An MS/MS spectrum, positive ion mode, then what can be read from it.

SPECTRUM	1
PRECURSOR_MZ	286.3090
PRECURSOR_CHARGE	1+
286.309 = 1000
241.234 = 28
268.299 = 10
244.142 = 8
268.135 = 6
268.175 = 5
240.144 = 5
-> Ion formula probably C18H40NO+. This scan alone may not settle the call. Retention 7.4 min.

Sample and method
Source given for the study: environmental samples
Acquired on: LTQ Orbitrap Elite
Material: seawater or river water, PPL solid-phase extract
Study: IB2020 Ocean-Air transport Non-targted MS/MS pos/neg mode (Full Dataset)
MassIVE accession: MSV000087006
